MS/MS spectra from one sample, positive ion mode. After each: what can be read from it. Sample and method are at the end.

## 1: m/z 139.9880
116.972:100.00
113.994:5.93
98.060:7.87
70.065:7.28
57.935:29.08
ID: Reads as inorganic or metal-containing ion. This scan alone may not settle the call. Observed at 3.7 min.

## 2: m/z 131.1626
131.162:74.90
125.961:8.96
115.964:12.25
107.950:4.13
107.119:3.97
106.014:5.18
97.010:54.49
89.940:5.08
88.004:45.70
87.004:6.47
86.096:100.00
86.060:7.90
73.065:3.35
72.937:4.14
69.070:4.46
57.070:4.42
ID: Not annotated. Observed at 3.9 min.

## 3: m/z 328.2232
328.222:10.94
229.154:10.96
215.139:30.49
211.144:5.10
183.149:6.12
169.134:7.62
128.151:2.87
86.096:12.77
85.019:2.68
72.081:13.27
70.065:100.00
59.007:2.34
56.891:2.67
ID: Tentatively CCC(C)C(NC(=O)C1CCCN1C(=O)C(N)C(C)C)C(=O)O or a related isomer (C16H29N3O4, [M+H]+). Observed at 3.8 min.
Fragment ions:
m/z 70.065 C4H8N+
m/z 72.081 C4H10N+
m/z 86.096 C5H12N+
m/z 169.134 C9H17N2O+ loss of C7H13NO3
m/z 183.149 C10H19N2O+ loss of C6H11NO3
m/z 211.144 C11H19N2O2+ loss of C5H11NO2
m/z 215.139 C10H19N2O3+ loss of C6H11NO
m/z 229.154 C11H21N2O3+ loss of C5H9NO
m/z 328.222 C16H30N3O4+ (precursor)
Candidates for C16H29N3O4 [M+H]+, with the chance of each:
28% Ile-Pro-Val, CCC(C)C(N)C(=O)N1CCCC1C(=O)NC(C(=O)O)C(C)C
10% Leu-Pro-Val, CC(C)CC(N)C(=O)N1CCCC1C(=O)NC(C(=O)O)C(C)C
3% CCC(C)C(NC(=O)C1CCCN1C(=O)C(N)C(C)C)C(=O)O
59% none of these

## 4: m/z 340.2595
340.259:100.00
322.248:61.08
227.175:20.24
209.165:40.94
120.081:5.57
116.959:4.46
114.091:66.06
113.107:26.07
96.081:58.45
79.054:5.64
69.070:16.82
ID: [M+H]+ of C18H33N3O3, probably O=C1CCCCCNC(=O)CCCCCNC(=O)CCCCCN1. Class: Lactams. Observed at 3.8 min.
Fragment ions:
m/z 69.070 C5H9+
m/z 79.054 C6H7+
m/z 96.081 C6H10N+
m/z 113.107 C6H13N2+
m/z 114.091 C6H12NO+
m/z 120.081 C8H10N+
m/z 209.165 C12H21N2O+ loss of C6H13NO2
m/z 227.175 C12H23N2O2+ loss of C6H11NO
m/z 322.248 C18H32N3O2+ loss of H2O
m/z 340.259 C18H34N3O3+ (precursor)
Candidates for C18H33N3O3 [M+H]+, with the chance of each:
75% O=C1CCCCCNC(=O)CCCCCNC(=O)CCCCCN1
25% none of these

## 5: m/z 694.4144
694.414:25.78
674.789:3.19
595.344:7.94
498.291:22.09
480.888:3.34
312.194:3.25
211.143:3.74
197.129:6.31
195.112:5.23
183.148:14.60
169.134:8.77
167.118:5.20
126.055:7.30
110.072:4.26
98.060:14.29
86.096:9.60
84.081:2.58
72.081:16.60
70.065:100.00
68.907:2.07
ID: Tentative composition C33H56N7O9+. Observed at 3.9 min.
Fragment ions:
m/z 70.065 C4H8N+
m/z 72.081 C4H10N+
m/z 86.096 C5H12N+
m/z 98.060 C5H8NO+
m/z 110.072 C5H8N3+
m/z 126.055 C6H8NO2+
m/z 167.118 C9H15N2O+
m/z 169.134 C9H17N2O+
m/z 183.148 C10H19N2O+
m/z 195.112 C10H15N2O2+
m/z 197.129 C10H17N2O2+
m/z 498.291 C23H40N5O7+ loss of C10H16N2O2
m/z 595.344 C28H47N6O8+ loss of C5H9NO
m/z 694.414 C33H56N7O9+ (precursor)

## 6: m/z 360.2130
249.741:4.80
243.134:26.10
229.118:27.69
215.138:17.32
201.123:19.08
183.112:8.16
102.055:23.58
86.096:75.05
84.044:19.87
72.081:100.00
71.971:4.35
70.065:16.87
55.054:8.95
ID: Tentatively Glu-Val-Leu, CC(C)CC(NC(=O)C(NC(=O)C(N)CCC(=O)O)C(C)C)C(=O)O or a related isomer (C16H29N3O6, [M+H]+). Observed at 3.7 min.
Fragment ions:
m/z 55.054 C4H7+
m/z 70.065 C4H8N+
m/z 72.081 C4H10N+
m/z 84.044 C4H6NO+
m/z 86.096 C5H12N+
m/z 102.055 C4H8NO2+
m/z 183.112 C9H15N2O2+ loss of C7H15NO4
m/z 201.123 C9H17N2O3+ loss of C7H13NO3
m/z 215.138 C10H19N2O3+ loss of C6H11NO3
m/z 229.118 C10H17N2O4+ loss of C6H13NO2
m/z 243.134 C11H19N2O4+ loss of C5H11NO2
Candidates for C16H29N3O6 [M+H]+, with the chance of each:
30% Glu-Val-Ile, CCC(C)C(NC(=O)C(NC(=O)C(N)CCC(=O)O)C(C)C)C(=O)O
10% Glu-Val-Leu, CC(C)CC(NC(=O)C(NC(=O)C(N)CCC(=O)O)C(C)C)C(=O)O
60% none of these

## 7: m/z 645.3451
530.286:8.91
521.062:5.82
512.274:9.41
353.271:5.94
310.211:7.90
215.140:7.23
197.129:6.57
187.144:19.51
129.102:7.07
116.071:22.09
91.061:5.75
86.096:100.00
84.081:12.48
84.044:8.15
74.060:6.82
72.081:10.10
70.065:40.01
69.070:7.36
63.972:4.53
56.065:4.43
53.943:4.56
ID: Tentative composition C28H49N6O11+. This scan alone may not settle the call. Observed at 3.8 min.
Fragment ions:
m/z 69.070 C5H9+
m/z 70.065 C4H8N+
m/z 72.081 C4H10N+
m/z 74.060 C3H8NO+
m/z 84.044 C4H6NO+
m/z 84.081 C5H10N+
m/z 86.096 C5H12N+
m/z 116.071 C5H10NO2+
m/z 129.102 C6H13N2O+
m/z 187.144 C9H19N2O2+
m/z 197.129 C10H17N2O2+
m/z 215.140 C10H19N2O3+
m/z 310.211 C16H28N3O3+
m/z 353.271 C22H33N4+

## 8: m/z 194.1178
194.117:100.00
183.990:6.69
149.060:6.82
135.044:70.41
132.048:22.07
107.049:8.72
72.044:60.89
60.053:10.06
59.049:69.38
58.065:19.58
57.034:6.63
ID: Tentative composition C11H16NO2+. Observed at 3.9 min.
Fragment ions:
m/z 57.034 C3H5O+ loss of C8H11NO
m/z 58.065 C3H8N+ loss of C8H8O2
m/z 59.049 C3H7O+ loss of C8H9NO
m/z 72.044 C3H6NO+ loss of C8H10O
m/z 107.049 C7H7O+ loss of C4H9NO
m/z 135.044 C8H7O2+ loss of C3H9N
m/z 149.060 C9H9O2+ loss of C2H7N
m/z 194.117 C11H16NO2+ (precursor)

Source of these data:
Organism: Mus musculus
MS platform: Q Exactive
Sample: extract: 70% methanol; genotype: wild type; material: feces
Data set: BAAT knockout mouse metabolome
MassIVE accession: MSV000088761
